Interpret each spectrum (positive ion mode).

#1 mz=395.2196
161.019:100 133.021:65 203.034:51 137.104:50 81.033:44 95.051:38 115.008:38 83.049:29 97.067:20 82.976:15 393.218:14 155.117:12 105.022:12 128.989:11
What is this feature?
Small ions: 83.049 C5H7O+, 81.033 C5H5O+. No formula scored well. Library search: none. Elutes at 225 s.

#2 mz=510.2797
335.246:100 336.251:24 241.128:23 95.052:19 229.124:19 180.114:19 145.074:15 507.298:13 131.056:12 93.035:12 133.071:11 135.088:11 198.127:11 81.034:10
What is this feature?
Small ions: 81.034 C5H5O+. No formula scored well. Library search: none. Elutes at 255 s.

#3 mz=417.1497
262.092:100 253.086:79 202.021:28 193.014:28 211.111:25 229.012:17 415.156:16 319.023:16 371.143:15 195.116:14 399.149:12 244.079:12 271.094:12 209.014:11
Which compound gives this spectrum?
Neutral losses: CH2O2 to 371.143. No formula scored well. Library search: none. Elutes at 169 s.

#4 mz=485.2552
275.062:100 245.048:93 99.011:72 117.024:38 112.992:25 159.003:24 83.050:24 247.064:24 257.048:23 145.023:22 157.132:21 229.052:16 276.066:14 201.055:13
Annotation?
Small ions: 83.050 C5H7O+. No formula scored well. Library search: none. Elutes at 182 s.

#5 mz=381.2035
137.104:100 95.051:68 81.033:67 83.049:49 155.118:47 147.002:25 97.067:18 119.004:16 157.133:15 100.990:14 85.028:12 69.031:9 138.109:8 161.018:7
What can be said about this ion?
Small ions: 155.118 C8H15N2O+, 85.028 C4H5O2+, 83.049 C5H7O+, 81.033 C5H5O+. No formula scored well. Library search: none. Elutes at 211 s.

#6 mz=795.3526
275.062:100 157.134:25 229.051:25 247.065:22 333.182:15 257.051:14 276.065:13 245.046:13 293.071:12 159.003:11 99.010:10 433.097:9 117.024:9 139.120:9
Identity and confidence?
Small ions: 157.134 C8H17N2O+. No formula scored well. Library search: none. Elutes at 168 s.

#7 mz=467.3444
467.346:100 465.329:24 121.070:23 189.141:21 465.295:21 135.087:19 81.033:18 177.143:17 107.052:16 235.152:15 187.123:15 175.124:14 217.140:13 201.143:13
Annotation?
No formula scored well. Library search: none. Elutes at 334 s.

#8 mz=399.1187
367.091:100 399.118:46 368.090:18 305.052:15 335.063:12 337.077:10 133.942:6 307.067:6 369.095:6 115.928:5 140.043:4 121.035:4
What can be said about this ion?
Neutral losses: CH4O to 367.091. No formula scored well. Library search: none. Elutes at 56 s.

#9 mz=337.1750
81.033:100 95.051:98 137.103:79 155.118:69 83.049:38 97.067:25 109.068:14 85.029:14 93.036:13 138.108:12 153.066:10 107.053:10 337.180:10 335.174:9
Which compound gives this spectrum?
Small ions: 155.118 C8H15N2O+, 153.066 C7H9N2O2+, 81.033 C5H5O+. No formula scored well. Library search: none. Elutes at 198 s.

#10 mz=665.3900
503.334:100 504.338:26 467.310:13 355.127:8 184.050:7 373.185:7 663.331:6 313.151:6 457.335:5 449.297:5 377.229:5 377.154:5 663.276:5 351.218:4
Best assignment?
Tentative composition C34H58NaO11+. A better scan would help confirm this. Elutes at 206 s.
Fragment ions: m/z 503.334 C28H48NaO6+ loss of C6H10O5; m/z 377.229 C20H34NaO5+; m/z 373.185 C18H29O8+

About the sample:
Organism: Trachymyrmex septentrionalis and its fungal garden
Acquired on: impact HD
This injection: latitude and longitude as deposited: 34.59 N, 78.45 W; extract: dichloromethane:methanol 2:1; material: fungus garden
Data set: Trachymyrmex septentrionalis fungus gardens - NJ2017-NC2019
Tags: Trachymyrmex septentrionalis, Fungus garden, Fungus-growing ants
Accession: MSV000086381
